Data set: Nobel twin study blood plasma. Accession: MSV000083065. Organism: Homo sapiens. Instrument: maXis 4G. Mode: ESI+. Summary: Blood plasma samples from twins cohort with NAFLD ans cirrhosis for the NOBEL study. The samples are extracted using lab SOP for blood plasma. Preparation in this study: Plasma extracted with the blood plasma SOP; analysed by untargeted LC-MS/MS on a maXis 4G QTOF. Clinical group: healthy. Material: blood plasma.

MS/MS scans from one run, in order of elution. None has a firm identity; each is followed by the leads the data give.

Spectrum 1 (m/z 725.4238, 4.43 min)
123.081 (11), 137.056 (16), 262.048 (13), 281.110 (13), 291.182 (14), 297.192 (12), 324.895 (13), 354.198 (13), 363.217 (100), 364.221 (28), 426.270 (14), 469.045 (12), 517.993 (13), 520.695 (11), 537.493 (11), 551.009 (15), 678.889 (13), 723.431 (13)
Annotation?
Tentative composition C42H61O10+. This scan alone may not settle the call.

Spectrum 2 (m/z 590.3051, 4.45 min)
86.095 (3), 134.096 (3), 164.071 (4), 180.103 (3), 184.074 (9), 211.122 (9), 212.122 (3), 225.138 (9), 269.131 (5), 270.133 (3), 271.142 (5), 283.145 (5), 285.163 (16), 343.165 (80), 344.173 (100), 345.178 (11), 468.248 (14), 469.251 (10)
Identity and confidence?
Tentative composition C33H41N4O6+. The selected precursor is its M+1 isotope peak.

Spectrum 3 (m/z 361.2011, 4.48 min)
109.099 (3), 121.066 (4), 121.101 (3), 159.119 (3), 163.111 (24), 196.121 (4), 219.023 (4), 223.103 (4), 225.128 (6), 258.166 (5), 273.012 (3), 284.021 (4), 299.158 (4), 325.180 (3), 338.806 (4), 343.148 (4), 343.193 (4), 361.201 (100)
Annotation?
The ion is C21H29O5+.

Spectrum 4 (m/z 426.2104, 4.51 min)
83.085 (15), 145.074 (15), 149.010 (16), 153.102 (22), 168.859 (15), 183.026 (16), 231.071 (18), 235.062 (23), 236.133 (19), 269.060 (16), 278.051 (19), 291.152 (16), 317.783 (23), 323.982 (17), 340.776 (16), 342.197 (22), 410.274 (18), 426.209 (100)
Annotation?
Tentative composition C19H33NNaO8+. This scan alone may not settle the call. Much of the strong signal is not assigned to this ion.

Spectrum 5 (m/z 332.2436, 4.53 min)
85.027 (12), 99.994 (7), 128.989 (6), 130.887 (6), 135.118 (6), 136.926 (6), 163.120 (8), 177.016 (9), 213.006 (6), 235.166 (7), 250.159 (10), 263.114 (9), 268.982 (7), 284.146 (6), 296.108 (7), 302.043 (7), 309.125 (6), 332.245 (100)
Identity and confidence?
The ion is C17H34NO5+. This scan alone may not settle the call.

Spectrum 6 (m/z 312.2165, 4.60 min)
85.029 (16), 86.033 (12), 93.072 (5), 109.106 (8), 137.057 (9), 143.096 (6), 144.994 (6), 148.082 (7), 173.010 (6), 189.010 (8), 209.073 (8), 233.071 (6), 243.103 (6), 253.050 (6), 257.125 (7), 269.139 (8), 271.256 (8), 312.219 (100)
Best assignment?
Tentative composition C17H30NO4+. This scan alone may not settle the call.

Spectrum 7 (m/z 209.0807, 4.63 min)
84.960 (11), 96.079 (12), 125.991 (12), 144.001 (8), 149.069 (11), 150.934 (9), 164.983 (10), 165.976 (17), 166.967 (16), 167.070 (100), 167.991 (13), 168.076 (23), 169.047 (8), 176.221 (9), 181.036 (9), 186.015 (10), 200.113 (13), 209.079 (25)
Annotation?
Tentative composition C11H13O4+.

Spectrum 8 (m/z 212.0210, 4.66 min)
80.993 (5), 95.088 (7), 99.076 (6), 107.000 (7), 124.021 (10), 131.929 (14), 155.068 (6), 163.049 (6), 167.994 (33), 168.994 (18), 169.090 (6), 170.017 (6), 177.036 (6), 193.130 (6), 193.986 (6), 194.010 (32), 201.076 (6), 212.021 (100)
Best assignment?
Tentative composition C9H10NOS2+. This scan alone may not settle the call.

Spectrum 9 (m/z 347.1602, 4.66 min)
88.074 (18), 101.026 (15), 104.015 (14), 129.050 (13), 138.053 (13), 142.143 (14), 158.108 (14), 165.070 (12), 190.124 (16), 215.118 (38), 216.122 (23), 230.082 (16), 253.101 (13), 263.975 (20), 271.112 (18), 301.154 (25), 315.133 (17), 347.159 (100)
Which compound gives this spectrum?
Tentative composition C18H23N2O5+.

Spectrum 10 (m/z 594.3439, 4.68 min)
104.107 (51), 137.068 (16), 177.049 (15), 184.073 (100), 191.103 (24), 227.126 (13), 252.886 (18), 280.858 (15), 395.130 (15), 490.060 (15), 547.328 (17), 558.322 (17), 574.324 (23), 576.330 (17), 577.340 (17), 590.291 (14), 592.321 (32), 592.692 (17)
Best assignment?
Neutral losses: 2 H2O to 558.322. Low-mass fragments fit 104.107 C5H14NO+. No formula scored well. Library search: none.

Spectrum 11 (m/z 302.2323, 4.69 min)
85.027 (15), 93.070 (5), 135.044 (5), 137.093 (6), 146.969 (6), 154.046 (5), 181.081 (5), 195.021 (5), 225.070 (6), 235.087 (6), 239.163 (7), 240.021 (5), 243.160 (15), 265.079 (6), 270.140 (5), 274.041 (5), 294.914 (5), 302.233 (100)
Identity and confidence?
Tentative composition C16H32NO4+. This scan alone may not settle the call.

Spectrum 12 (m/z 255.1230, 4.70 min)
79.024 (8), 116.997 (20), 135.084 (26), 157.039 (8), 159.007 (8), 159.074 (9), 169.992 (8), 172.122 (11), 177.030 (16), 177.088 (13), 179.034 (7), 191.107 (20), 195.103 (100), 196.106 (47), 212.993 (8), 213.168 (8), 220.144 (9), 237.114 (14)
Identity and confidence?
Tentative composition C13H19O5+.

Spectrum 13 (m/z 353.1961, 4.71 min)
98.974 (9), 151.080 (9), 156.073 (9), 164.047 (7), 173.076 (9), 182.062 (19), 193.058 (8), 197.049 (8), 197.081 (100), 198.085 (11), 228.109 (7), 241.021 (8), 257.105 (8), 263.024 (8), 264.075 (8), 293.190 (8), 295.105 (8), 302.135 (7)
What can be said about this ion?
Tentative composition C19H29O6+. This scan alone may not settle the call.
Annotated peaks: 197.081: C10H13O4+

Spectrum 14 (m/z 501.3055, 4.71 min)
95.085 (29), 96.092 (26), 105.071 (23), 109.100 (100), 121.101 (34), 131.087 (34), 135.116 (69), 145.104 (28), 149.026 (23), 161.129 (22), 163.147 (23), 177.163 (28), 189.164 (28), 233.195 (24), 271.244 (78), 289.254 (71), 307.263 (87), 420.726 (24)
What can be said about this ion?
Tentative composition C26H45O9+.

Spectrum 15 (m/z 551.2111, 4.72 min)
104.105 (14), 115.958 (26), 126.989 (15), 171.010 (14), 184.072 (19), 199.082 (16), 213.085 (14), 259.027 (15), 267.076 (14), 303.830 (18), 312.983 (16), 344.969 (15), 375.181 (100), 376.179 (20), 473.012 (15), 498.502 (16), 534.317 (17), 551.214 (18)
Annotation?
Tentative composition C25H36NaO12+. This scan alone may not settle the call. Much of the strong signal is not assigned to this ion.

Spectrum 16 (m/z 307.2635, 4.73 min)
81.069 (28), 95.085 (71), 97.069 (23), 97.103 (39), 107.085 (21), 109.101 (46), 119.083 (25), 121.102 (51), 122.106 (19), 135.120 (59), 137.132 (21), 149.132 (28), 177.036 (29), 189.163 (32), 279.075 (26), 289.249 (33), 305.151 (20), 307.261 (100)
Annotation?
Low-mass fragments fit 149.132 C11H17+, 137.132 C10H17+, 121.102 C9H13+, 109.101 C8H13+, 81.069 C6H9+. No formula scored well. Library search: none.

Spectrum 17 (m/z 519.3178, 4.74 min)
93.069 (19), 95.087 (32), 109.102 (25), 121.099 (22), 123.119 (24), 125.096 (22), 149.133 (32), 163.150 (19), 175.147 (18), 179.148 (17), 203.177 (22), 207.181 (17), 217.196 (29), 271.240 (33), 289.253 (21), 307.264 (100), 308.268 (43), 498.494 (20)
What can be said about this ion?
Tentative composition C26H47O10+. Another ion of the same compound would help confirm this.

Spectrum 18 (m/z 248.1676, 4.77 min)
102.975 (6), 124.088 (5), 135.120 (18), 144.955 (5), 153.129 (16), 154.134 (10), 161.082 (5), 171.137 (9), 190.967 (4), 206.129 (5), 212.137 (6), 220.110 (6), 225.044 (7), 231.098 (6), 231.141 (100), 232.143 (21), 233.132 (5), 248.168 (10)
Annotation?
Tentative composition C12H26NO2S+. This scan alone may not settle the call.
Annotated peaks: 231.141: C12H23O2S+; 248.168: precursor

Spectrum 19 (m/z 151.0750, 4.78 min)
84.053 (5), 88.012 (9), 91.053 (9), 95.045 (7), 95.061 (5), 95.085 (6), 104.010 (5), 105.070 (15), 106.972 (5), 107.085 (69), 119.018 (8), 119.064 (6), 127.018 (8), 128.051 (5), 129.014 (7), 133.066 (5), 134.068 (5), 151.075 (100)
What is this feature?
Likely formula C9H10O2 ([M+H]+, ion C9H11O2+).
Possible structures for C9H10O2 [M+H]+ (probability): Hydrocinnamic acid, O=C(O)CCc1ccccc1, p=0.33; other, p=0.67
Annotated peaks: 95.085: C7H11+; 105.070: C8H9+; 107.085: C8H11+; 133.066: C9H9O+; 151.075: precursor

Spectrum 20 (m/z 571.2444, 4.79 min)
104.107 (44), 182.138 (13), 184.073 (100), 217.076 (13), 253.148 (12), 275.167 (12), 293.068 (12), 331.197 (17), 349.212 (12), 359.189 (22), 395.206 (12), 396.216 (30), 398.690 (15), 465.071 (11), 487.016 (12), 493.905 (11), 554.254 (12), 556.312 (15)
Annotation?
Low-mass fragments fit 104.107 C5H14NO+. No formula scored well. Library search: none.

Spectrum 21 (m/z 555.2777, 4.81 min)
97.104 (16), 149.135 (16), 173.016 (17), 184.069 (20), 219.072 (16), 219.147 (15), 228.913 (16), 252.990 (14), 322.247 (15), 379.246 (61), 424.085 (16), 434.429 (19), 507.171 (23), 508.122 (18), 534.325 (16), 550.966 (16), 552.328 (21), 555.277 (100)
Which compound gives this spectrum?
Neutral losses: C6H8O6 to 379.246. No formula scored well. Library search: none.

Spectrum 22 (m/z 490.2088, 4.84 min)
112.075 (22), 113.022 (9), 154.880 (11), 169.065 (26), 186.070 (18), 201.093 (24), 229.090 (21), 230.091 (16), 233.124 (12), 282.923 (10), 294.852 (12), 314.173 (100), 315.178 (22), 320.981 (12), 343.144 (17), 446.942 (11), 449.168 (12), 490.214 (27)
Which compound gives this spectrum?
Tentative composition C25H32NO9+. This scan alone may not settle the call.
Annotated peaks: 112.075: C6H10NO+; 169.065: C12H9O+; 229.090: C17H11N+•; 314.173: C16H26O6+•; 449.168: C22H27NO9+•

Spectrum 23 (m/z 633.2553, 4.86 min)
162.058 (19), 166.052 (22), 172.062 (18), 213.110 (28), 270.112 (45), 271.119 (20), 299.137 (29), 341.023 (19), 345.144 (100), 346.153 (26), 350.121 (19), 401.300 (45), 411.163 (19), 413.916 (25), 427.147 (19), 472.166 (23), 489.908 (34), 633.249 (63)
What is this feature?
Low-mass fragments fit 172.062 C8H6N5+. No formula scored well. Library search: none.

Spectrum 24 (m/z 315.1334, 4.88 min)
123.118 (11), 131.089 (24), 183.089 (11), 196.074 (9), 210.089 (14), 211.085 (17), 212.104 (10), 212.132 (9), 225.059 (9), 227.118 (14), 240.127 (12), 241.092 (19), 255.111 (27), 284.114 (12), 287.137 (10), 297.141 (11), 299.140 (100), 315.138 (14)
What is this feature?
The ion is C17H19N2O4+. This scan alone may not settle the call.

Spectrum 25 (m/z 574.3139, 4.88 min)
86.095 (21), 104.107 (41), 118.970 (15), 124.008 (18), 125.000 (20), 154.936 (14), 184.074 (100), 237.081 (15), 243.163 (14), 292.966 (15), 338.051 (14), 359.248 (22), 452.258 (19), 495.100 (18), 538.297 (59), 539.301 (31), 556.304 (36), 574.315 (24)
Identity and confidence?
The ion is C28H49NO9P+.
